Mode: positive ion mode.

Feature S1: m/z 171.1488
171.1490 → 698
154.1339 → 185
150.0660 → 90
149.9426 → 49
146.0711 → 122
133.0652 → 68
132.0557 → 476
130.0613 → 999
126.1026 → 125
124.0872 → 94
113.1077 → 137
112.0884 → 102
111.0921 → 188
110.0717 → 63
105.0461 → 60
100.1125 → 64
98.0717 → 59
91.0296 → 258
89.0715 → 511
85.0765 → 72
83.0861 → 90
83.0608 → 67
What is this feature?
Ion formula probably C9H19N2O+. A better scan would help confirm this. Elutes at 7.6 min.

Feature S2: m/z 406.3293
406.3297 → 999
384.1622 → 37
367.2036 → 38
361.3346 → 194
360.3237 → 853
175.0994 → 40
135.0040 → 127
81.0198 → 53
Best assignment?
Ion formula probably C23H45NNaO3+. A better scan would help confirm this. (p = 0.69). Elutes at 7.6 min.
Peaks:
- m/z 360.3237 C22H43NNaO+
- m/z 406.3297 C23H45NNaO3+ precursor

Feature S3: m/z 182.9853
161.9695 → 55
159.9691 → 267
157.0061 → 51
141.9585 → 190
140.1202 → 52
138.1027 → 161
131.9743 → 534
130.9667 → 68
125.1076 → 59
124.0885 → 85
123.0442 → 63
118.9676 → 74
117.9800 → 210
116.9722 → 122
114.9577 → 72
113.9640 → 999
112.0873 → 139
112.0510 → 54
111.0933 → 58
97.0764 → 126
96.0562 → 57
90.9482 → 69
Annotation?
Likely inorganic or metal-containing ion. (p = 0.80). Elutes at 7.6 min.

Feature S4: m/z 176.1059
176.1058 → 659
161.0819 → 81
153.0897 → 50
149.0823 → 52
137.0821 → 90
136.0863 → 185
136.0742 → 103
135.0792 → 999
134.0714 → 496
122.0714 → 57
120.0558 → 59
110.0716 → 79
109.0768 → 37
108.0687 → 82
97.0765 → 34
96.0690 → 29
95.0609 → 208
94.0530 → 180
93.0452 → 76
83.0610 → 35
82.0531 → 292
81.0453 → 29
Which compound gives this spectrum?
Fragments with one fitting formula: 134.0714 C7H8N3+, 122.0714 C6H8N3+, 120.0558 C6H6N3+, 110.0716 C5H8N3+. Elutes at 7.7 min.

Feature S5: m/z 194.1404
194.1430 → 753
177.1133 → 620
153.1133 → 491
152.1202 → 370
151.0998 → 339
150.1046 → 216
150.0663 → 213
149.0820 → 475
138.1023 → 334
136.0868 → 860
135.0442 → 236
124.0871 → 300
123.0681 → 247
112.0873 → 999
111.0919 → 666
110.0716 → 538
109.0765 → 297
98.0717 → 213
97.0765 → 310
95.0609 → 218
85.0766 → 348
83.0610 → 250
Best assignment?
Ranked ion formulas (unconfirmed): C9H16N5+ (75% of fragment height). Top candidate: [M+H]+ of C9H15N5. Under C9H16N5+: assigned ions: 153.1133 C7H13N4+, 149.0820 C7H9N4+, 138.1023 C7H12N3+, 136.0868 C7H10N3+, 124.0871 C6H10N3+, 112.0873 C5H10N3+, 111.0919 C6H11N2+, 110.0716 C5H8N3+, 109.0765 C6H9N2+, 98.0717 C4H8N3+, 97.0765 C5H9N2+, 95.0609 C5H7N2+, 85.0766 C4H9N2+, 83.0610 C4H7N2+. Precursor loses C2H7N to 149.0820. Elutes at 7.6 min.

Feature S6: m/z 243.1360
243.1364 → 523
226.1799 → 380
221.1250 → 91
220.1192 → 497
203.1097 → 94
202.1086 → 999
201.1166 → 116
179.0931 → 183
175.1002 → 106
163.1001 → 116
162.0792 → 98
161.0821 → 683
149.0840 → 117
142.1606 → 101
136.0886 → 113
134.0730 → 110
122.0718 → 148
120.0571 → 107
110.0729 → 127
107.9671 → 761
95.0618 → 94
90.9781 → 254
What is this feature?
Composition C12H15N6+; not identified further. Another ion of the same compound would help confirm this. Elutes at 7.7 min.

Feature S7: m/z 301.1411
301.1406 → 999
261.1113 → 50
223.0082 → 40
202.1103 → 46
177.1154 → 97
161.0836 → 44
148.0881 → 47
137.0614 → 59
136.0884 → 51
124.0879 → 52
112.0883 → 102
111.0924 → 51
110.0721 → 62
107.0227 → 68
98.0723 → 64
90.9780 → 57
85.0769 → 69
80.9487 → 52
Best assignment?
Composition C16H22NaO4+; not identified further. Another ion of the same compound would help confirm this. Elutes at 7.7 min.

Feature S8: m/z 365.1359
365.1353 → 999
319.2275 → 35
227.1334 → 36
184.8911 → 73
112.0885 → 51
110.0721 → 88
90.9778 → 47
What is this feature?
Ion formula probably C20H22NaO5+. A better scan would help confirm this. Elutes at 7.6 min.

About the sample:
Listed for the study as a whole: Homo sapiens, environmental samples
Acquired on: Orbitrap (Q-Exactive)
Study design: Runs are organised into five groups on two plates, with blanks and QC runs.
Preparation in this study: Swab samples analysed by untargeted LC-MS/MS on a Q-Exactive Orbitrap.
Sample metadata: material: swab
Accession: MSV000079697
